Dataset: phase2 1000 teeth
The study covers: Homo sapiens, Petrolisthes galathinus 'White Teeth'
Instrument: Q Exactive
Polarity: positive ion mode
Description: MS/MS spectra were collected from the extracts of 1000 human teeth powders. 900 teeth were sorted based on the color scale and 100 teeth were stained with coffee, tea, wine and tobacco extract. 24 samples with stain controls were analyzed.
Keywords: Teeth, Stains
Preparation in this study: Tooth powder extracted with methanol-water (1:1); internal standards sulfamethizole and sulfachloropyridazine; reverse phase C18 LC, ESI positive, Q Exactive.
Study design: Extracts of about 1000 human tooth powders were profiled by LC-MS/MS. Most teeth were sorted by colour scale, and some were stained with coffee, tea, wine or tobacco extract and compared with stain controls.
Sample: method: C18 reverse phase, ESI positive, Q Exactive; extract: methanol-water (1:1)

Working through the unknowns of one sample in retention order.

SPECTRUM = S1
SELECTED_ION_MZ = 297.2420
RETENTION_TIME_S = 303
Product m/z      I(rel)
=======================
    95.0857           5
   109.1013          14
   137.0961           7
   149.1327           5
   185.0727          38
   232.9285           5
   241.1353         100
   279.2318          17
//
C18H33O3+; most likely C18H32O3 as [M+H]+. No structure assigned. Much of the strong signal is not assigned to this ion.

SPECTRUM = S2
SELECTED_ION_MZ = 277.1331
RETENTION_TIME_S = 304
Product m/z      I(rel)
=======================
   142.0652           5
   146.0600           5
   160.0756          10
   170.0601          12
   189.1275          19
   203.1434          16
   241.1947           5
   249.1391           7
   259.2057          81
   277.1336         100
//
Ion formula C18H17N2O+; adduct and structure open. This scan alone may not settle the call.

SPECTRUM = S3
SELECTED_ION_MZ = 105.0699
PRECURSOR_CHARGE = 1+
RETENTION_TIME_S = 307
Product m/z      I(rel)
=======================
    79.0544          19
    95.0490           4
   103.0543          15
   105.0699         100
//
Ion formula C8H9+; adduct and structure open.

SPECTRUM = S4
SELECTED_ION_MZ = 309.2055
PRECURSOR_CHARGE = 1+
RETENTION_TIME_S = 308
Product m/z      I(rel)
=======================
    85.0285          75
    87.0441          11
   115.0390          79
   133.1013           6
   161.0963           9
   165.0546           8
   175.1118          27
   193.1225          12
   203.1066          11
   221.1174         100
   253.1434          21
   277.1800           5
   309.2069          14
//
C18H29O4+; most likely C18H28O4 as [M+H]+. No structure assigned. Estimated probability 0.84.
Assigned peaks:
  85.0285 C4H5O2+
  87.0441 C4H7O2+
  115.0390 C5H7O3+
  133.1013 C10H13+
  161.0963 C11H13O+
  165.0546 C9H9O3+
  175.1118 C12H15O+
  193.1225 C12H17O2+
  221.1174 C13H17O3+ (loss of C5H12O)
  253.1434 C14H21O4+ (loss of C4H8)
  277.1800 C17H25O3+ (loss of CH4O)
  309.2069 C18H29O4+ (precursor)

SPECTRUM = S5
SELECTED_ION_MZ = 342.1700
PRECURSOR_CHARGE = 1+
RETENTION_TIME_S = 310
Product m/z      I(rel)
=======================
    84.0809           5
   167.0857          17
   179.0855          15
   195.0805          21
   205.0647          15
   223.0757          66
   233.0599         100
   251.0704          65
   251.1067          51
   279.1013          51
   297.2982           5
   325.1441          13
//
C20H24NO4+; most likely C20H20O4 as [M+NH4]+. No structure assigned. Estimated probability 0.99.
Assigned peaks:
  167.0857 C13H11+
  179.0855 C14H11+
  195.0805 C14H11O+
  223.0757 C15H11O2+
  251.1067 C17H15O2+ (loss of C3H9NO2)
  279.1013 C18H15O3+ (loss of C2H9NO)
  325.1441 C20H21O4+ (loss of NH3)
Ranked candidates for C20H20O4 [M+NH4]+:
  0.50 diethyl (E)-2,3-diphenylbut-2-enedioate, CCOC(=O)C(=C(C(=O)OCC)c1ccccc1)c1ccccc1
  0.03 diethyl 9,10-dihydrophenanthrene-4,5-dicarboxylate, CCOC(=O)c1cccc2c1-c1c(cccc1C(=O)OCC)CC2
  0.47 not listed

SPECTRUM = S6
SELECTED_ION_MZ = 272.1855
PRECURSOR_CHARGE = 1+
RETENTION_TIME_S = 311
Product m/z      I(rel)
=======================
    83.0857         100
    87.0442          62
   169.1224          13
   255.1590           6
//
Tentatively 6-(2-methylprop-2-enoyloxy)hexyl 2-methylprop-2-enoate, C=C(C)C(=O)OCCCCCCOC(=O)C(=C)C (C14H22O4, [M+NH4]+). Estimated probability 0.66.
Assigned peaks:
  83.0857 C6H11+
  87.0442 C4H7O2+
  169.1224 C10H17O2+
  255.1590 C14H23O4+ (loss of NH3)
Ranked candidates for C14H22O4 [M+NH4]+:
  0.66 6-(2-methylprop-2-enoyloxy)hexyl 2-methylprop-2-enoate, C=C(C)C(=O)OCCCCCCOC(=O)C(=C)C
  0.05 6-but-2-enoyloxyhexyl but-2-enoate, CC=CC(=O)OCCCCCCOC(=O)C=CC
  0.29 not listed

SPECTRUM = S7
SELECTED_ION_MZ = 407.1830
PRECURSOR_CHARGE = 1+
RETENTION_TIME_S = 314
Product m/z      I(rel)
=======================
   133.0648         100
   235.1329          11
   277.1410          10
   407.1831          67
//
C23H28NaO5+; most likely C23H28O5 as [M+Na]+. No structure assigned. Another ion of the same compound would help confirm this. Estimated probability 0.74.
Assigned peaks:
  133.0648 C9H9O+
  235.1329 C14H19O3+
  277.1410 C14H22NaO4+
  407.1831 C23H28NaO5+ (precursor)

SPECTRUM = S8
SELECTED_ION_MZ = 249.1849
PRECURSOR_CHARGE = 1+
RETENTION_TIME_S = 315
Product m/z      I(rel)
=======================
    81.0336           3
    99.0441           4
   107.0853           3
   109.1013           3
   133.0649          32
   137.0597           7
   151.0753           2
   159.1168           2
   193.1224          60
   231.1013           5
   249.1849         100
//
Tentatively 3',5'-Bis(tert-butyl)-4'-hydroxyacetophenone, CC(=O)c1cc(C(C)(C)C)c(O)c(C(C)(C)C)c1 (C16H24O2, [M+H]+). Estimated probability 0.57.
Assigned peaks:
  81.0336 C5H5O+
  99.0441 C5H7O2+
  107.0853 C8H11+
  109.1013 C8H13+
  133.0649 C9H9O+
  137.0597 C8H9O2+
  151.0753 C9H11O2+ (loss of C7H14)
  159.1168 C12H15+ (loss of C4H10O2)
  193.1224 C12H17O2+ (loss of C4H8)
  249.1849 C16H25O2+ (precursor)
Ranked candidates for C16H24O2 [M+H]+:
  0.57 3',5'-Bis(tert-butyl)-4'-hydroxyacetophenone, CC(=O)c1cc(C(C)(C)C)c(O)c(C(C)(C)C)c1
  0.05 2,5-bis(3-methylbutyl)cyclohexa-2,5-diene-1,4-dione, CC(C)CCC1=CC(=O)C(CCC(C)C)=CC1=O
  0.03 1-(3,5-dibutyl-4-hydroxyphenyl)ethanone, CCCCc1cc(C(C)=O)cc(CCCC)c1O
  0.35 not listed
